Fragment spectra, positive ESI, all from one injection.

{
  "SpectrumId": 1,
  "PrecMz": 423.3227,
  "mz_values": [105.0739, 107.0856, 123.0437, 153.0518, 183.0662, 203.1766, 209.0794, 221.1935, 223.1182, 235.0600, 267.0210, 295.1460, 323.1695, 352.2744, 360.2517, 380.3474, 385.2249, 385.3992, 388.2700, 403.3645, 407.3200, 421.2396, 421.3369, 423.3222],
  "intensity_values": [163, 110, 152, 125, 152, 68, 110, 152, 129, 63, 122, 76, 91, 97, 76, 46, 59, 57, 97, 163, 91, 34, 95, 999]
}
Best ion formula, uncertain: C27H44NaO2+. This ion alone may not settle the call. Retention time: 477 s.

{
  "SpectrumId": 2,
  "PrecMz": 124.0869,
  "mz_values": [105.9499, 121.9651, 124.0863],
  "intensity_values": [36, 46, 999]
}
Best ion formula, uncertain: C6H10N3+. This scan alone may not settle the call. Retention time: 478 s.

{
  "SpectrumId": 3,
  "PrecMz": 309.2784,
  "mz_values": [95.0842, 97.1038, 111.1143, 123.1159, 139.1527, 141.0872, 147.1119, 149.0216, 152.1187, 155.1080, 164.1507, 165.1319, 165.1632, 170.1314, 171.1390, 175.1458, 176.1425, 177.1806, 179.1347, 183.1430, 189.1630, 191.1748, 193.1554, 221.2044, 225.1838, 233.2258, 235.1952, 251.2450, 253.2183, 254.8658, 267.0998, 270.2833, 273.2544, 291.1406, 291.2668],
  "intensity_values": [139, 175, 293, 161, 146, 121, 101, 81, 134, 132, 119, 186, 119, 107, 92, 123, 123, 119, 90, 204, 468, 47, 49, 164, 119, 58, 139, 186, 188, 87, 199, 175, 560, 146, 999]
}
The ion is C20H37O2+. Retention time: 478 s.

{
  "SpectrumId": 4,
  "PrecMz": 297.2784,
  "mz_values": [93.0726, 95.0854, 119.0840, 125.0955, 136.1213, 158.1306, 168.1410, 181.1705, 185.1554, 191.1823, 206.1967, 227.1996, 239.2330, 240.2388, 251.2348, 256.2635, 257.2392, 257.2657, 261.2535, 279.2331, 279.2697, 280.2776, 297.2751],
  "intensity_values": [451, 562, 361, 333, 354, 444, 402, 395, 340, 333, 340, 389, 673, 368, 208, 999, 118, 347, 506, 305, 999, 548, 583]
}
Precursor loses H2O to 279.2697. Fragments with one fitting formula: 95.0854 C7H11+. Retention time: 479 s.

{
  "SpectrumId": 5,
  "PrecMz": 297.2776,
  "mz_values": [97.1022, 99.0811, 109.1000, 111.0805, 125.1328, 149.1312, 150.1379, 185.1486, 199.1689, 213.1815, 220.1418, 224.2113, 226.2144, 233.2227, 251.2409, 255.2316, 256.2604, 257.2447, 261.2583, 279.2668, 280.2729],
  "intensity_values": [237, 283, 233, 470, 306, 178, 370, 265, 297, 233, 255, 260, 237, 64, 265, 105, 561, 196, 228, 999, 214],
  "assignment": ["C7H13+", "C6H11O+", "C8H13+", "C7H11O+", "C9H17+", "C11H17+", "", "", "C12H23O2+ loss of C7H14", "", "", "", "", "", "", "C16H31O2+ loss of C3H6", "", "", "C19H33+ loss of 2 H2O", "C19H35O+ loss of H2O", ""]
}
A weak lead: FA 19:1, C19H36O2, [M+H]+. Estimated probability 0.61. Retention time: 480 s.

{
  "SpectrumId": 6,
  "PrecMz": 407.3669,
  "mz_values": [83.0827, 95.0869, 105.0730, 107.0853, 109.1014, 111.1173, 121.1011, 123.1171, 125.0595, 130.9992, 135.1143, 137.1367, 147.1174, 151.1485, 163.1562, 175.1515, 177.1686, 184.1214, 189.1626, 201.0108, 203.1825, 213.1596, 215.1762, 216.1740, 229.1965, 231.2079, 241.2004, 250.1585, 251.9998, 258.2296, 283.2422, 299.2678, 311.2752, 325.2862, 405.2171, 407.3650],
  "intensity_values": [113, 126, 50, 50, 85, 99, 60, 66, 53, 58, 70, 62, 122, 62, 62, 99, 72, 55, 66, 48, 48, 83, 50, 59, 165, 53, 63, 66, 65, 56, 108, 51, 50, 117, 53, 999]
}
Best ion formula, uncertain: C30H47+. Retention time: 481 s.

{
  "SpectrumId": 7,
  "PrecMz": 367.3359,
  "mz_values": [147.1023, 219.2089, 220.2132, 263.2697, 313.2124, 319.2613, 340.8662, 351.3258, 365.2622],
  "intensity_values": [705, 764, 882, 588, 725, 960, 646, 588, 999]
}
Best ion formula, uncertain: C27H43+. This scan alone may not settle the call. Retention time: 481 s.

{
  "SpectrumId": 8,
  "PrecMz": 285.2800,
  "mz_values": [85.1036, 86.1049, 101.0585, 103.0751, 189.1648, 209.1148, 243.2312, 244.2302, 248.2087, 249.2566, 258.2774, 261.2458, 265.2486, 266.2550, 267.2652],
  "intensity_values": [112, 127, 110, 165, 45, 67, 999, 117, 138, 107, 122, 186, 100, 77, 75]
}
Formula candidates: C18H37O2+ (37% of fragment height). Retention time: 481 s.

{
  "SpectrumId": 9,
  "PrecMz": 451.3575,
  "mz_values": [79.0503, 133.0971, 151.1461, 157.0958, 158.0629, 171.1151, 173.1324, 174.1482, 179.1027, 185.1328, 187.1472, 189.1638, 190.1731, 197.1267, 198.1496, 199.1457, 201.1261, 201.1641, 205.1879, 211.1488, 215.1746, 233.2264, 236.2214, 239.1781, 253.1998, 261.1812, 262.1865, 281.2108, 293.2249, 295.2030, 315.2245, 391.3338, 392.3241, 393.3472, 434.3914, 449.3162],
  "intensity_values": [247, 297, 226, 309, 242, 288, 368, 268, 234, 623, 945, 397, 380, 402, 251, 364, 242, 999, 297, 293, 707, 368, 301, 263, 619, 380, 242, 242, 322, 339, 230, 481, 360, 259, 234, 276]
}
Fragments with one fitting formula: 173.1324 C13H17+. Retention time: 483 s.

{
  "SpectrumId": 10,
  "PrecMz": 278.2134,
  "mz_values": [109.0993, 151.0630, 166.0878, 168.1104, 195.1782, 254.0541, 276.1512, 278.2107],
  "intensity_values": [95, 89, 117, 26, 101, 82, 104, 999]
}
Best ion formula, uncertain: C17H28NO2+. This scan alone may not settle the call. Retention time: 483 s.

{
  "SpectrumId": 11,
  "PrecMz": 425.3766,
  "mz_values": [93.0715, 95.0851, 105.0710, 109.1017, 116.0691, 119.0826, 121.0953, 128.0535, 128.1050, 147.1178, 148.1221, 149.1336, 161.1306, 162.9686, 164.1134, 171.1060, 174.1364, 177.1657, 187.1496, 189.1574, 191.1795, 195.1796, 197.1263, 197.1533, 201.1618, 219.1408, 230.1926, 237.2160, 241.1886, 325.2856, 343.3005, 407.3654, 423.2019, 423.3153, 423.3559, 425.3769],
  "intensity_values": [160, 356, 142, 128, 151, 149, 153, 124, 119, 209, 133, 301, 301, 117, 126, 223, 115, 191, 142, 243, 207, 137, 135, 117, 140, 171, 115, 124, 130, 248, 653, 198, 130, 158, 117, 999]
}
The ion is C30H49O+. Much of the strong signal is not assigned to this ion. Retention time: 484 s.

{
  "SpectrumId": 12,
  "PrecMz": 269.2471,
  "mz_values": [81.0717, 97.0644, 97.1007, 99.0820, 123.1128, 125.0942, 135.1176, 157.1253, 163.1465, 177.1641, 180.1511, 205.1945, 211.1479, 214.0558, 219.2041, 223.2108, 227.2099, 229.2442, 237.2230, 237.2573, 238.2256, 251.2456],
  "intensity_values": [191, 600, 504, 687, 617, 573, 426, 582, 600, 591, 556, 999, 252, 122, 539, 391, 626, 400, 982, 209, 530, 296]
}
Fragments with one fitting formula: 97.1007 C7H13+. Retention time: 484 s.

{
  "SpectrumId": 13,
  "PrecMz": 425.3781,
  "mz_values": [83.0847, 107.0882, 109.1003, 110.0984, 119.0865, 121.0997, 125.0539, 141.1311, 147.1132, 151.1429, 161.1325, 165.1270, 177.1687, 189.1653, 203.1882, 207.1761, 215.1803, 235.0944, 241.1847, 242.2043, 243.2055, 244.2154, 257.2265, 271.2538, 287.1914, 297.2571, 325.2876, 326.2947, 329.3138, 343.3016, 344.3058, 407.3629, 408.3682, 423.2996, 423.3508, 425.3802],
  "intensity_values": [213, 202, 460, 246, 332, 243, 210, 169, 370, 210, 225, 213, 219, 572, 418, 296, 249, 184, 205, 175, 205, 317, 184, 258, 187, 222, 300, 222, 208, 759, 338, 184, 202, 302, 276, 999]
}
The ion is C30H49O+. Retention time: 485 s.

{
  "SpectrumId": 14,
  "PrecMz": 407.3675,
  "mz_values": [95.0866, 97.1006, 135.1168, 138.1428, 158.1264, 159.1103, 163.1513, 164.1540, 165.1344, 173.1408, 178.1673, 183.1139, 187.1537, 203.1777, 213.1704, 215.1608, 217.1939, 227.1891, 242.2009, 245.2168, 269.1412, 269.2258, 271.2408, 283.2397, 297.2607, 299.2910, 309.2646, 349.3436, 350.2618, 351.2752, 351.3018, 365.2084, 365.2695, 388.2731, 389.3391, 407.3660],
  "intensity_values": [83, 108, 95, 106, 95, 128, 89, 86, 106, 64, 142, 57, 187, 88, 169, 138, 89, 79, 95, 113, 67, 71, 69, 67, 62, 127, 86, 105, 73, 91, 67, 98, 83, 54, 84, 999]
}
Best ion formula, uncertain: C30H47+. This scan alone may not settle the call. Much of the strong signal is not assigned to this ion. Retention time: 485 s.

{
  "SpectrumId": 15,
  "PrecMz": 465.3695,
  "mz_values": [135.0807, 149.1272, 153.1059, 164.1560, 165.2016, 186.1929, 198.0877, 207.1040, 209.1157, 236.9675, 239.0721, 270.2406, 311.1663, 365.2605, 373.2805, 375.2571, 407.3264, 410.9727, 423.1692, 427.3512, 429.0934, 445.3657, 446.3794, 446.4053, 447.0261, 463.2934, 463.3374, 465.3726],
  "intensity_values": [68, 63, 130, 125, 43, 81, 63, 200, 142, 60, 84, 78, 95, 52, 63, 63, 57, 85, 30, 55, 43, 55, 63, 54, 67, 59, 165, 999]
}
The ion is C30H50NaO2+. This ion alone may not settle the call. Retention time: 485 s.

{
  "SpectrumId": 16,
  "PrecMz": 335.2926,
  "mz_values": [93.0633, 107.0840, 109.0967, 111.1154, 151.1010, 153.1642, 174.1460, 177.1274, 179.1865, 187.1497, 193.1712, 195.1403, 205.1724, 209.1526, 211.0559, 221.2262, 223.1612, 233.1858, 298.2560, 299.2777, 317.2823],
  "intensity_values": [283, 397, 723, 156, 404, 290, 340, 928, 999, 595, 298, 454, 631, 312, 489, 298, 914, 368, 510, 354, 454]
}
Precursor loses H2O to 317.2823. Fragments with one fitting formula: 153.1642 C11H21+, 111.1154 C8H15+. Retention time: 486 s.

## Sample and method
Sample origin: Homo sapiens
Mass spectrometer: maXis
Preparation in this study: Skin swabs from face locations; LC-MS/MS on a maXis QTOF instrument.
Sample metadata: material: facial skin swab; time: day 14, 4 hours after use; treatment: Colgate facial cleanser
Study: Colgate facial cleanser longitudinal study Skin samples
Keywords: Facial cleanser, skin, temporal
